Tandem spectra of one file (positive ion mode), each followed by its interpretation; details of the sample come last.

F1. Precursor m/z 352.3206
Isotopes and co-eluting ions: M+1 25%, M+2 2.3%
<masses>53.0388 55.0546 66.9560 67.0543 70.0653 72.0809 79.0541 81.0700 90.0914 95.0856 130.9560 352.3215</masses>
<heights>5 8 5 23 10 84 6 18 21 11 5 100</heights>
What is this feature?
[M+H]+ of C22H41NO2; a weak lead is 2-(dimethylamino)ethyl (9Z,12Z)-octadeca-9,12-dienoate, CCCCCC=CCC=CCCCCCCCC(=O)OCCN(C)C or something close to it. Likely class: Fatty Acyls. (p = 0.55). It comes off at 23.1 min. Energy setting: 53.
Assigned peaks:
  352.3215 precursor
  95.0856 C7H11+
  90.0914 C4H12NO+
  81.0700 C6H9+
  79.0541 C6H7+
  72.0809 C4H10N+
  70.0653 C4H8N+
  67.0543 C5H7+
  55.0546 C4H7+
  53.0388 C4H5+
Structure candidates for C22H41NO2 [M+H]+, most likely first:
  0.55 2-(dimethylamino)ethyl (9Z,12Z)-octadeca-9,12-dienoate, CCCCCC=CCC=CCCCCCCCC(=O)OCCN(C)C
  0.05 N-(1-hydroxybutan-2-yl)octadeca-9,12-dienamide, CCCCCC=CCC=CCCCCCCCC(=O)NC(CC)CO
  0.40 not listed

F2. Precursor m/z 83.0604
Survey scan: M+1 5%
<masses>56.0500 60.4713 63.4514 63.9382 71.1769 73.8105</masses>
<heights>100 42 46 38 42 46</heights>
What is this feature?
C4H7N2+; most likely C4H6N2 as [M+H]+. No structure assigned. Some main peaks are unassigned, so the spectrum may be mixed. It comes off at 23.1 min. Energy setting: 53.

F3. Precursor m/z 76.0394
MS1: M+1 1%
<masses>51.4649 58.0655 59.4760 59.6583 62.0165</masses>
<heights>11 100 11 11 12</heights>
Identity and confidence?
Composition C2H6NO2+; not identified further. This scan alone may not settle the call. Some main peaks are unassigned, so the spectrum may be mixed. It comes off at 23.1 min. Energy setting: 53.

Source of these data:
Mass spectrometer: Thermo Q Exactive Orbitrap
Run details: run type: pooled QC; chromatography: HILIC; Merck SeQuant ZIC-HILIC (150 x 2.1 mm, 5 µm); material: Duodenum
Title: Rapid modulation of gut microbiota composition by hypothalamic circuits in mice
